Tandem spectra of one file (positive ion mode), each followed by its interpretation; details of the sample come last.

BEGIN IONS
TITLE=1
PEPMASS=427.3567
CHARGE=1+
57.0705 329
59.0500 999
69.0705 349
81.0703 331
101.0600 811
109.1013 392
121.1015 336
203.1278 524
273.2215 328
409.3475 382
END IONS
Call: Precursor loses H2O to 409.3475. Low-mass fragments fit 121.1015 C9H13+, 109.1013 C8H13+, 101.0600 C5H9O2+, 81.0703 C6H9+, 69.0705 C5H9+, 57.0705 C4H9+. Observed at 54.9 min.

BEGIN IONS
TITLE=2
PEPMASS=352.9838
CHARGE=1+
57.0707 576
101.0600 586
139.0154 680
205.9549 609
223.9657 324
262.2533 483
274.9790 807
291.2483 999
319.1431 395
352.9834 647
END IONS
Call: Low-mass fragments fit 101.0600 C5H9O2+. Observed at 55.0 min.

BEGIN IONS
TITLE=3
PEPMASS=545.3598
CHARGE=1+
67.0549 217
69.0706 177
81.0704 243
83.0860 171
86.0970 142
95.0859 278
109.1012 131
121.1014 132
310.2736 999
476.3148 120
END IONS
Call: Low-mass fragments fit 121.1014 C9H13+, 109.1012 C8H13+, 95.0859 C7H11+, 86.0970 C5H12N+, 83.0860 C6H11+, 81.0704 C6H9+, 69.0706 C5H9+, 67.0549 C5H7+. Observed at 55.0 min.

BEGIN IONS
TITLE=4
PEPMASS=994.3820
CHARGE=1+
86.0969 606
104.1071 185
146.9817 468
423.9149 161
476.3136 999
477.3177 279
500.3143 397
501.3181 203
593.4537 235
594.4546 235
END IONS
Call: Low-mass fragments fit 104.1071 C5H14NO+, 86.0969 C5H12N+. Often a marker: 104.1071 (choline); isomers are possible. Observed at 55.3 min.

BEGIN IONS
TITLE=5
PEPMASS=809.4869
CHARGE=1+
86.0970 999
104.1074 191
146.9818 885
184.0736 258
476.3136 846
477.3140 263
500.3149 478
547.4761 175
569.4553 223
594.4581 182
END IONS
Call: Low-mass fragments fit 104.1074 C5H14NO+, 86.0970 C5H12N+. Often a marker: 104.1074 (choline); isomers are possible. Observed at 55.4 min.

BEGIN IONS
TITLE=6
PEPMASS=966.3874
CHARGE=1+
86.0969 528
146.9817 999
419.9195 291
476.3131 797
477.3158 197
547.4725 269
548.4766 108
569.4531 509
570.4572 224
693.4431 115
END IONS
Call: Low-mass fragments fit 86.0969 C5H12N+. Observed at 55.4 min.

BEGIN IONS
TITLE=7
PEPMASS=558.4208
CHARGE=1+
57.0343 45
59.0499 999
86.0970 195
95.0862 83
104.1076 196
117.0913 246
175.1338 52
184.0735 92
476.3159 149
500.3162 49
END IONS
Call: [M+NH4]+ of C27H56O10, probably PPG (9), CC(O)COC(C)COC(C)COC(C)COC(C)COC(C)COC(C)COC(C)COC(C)CO. (p = 0.89). Observed at 55.6 min.
Peak formulas, by exact mass: 57.0343 = C3H5O+ | 59.0499 = C3H7O+ | 95.0862 = C7H11+ | 117.0913 = C6H13O2+ | 175.1338 = C9H19O3+
Chance of each structure for C27H56O10 [M+NH4]+: 89% PPG (9), CC(O)COC(C)COC(C)COC(C)COC(C)COC(C)COC(C)COC(C)COC(C)CO | 11% not listed

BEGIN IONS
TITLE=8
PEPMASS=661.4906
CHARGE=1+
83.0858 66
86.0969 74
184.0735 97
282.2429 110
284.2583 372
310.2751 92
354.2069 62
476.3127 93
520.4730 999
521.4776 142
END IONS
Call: Ion formula probably C35H70N2O7P+. (p = 0.84). Observed at 56.4 min.
Peak formulas, by exact mass: 83.0858 = C6H11+ | 86.0969 = C5H12N+ | 184.0735 = C5H15NO4P+ | 282.2429 = C17H32NO2+ | 284.2583 = C17H34NO2+ | 310.2751 = C19H36NO2+ | 354.2069 = C22H28NO3+ | 520.4730 = C33H62NO3+

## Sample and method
Organism: Bathymodiolus brooksi
Instrument: Q Exactive
Preparation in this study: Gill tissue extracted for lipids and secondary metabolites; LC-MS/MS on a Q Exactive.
This injection: material: gill tissue
Study: Bathymodiolus comp
Accession: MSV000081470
